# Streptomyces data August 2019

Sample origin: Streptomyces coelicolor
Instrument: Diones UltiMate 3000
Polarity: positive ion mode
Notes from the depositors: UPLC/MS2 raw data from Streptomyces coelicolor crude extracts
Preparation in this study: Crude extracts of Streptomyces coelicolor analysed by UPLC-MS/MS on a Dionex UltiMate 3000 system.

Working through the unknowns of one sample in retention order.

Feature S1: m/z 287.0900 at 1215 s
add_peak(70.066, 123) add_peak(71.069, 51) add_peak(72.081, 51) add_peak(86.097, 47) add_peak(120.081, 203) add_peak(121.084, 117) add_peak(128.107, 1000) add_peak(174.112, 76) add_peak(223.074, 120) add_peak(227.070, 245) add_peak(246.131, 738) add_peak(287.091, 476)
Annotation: Neutral losses: CH2O2 + H2O to 223.074. By mass alone: 120.081 C8H10N+, 72.081 C4H10N+, 70.066 C4H8N+. Formula: undetermined. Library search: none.

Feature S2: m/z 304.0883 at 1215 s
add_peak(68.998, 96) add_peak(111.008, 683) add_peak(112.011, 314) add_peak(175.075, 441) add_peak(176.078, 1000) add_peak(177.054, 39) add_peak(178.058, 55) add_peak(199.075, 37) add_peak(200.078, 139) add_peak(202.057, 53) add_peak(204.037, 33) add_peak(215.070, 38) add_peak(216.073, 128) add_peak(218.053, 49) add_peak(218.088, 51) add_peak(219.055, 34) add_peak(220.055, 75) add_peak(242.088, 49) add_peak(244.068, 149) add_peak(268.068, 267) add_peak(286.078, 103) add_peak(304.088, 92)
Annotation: Ranked ion formulas (unconfirmed): C11H19N3O3PS+ (100% of fragment height). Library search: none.

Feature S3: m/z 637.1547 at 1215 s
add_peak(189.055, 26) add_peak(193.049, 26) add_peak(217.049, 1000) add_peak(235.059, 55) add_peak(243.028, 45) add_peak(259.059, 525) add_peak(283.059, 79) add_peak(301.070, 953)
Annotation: Ion formula probably C32H29O14+.
Annotated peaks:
- 217.049 = C12H9O4+
- 235.059 = C12H11O5+
- 243.028 = C13H7O5+
- 259.059 = C14H11O5+
- 283.059 = C16H11O5+
- 301.070 = C16H13O6+

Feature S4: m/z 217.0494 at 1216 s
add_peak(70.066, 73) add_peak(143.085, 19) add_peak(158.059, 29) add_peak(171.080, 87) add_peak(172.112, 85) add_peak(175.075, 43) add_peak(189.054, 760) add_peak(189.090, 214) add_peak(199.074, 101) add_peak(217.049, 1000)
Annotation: Ion formula probably C12H9O4+.
Annotated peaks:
- 189.054 = C11H9O3+ (CO lost)
- 217.049 = C12H9O4+ (precursor)

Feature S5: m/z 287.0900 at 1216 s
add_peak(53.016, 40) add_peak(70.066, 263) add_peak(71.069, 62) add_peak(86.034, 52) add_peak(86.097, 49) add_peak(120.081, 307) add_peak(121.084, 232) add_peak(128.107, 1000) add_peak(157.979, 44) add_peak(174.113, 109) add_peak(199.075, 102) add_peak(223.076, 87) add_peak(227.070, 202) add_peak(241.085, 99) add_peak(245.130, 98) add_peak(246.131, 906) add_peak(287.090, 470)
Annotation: By mass alone: 120.081 C8H10N+, 70.066 C4H8N+. Formula: undetermined. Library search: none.

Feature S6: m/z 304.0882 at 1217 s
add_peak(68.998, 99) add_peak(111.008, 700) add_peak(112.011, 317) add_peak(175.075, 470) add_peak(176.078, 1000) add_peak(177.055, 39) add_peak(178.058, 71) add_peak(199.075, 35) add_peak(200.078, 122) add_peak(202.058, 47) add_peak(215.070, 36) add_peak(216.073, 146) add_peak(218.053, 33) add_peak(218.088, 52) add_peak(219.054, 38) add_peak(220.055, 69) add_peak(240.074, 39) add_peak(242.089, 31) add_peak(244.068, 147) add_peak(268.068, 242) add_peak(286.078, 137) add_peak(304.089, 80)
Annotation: Neutral losses: 2 H2O to 268.068, C2H4O2 to 244.068. Ranked ion formulas (unconfirmed): C11H19N3O3PS+ (97% of fragment height). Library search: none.

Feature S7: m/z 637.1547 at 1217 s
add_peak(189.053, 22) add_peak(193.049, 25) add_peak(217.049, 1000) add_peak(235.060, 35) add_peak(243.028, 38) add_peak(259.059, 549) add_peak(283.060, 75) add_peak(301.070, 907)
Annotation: Ion formula probably C32H29O14+.
Annotated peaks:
- 217.049 = C12H9O4+
- 259.059 = C14H11O5+
- 283.060 = C16H11O5+
- 301.070 = C16H13O6+

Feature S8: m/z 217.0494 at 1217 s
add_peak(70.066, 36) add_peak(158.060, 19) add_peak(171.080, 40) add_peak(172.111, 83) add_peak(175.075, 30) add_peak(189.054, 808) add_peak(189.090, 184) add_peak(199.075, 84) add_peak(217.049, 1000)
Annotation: Ion formula probably C12H9O4+.
Annotated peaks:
- 189.054 = C11H9O3+ (CO lost)
- 217.049 = C12H9O4+ (precursor)
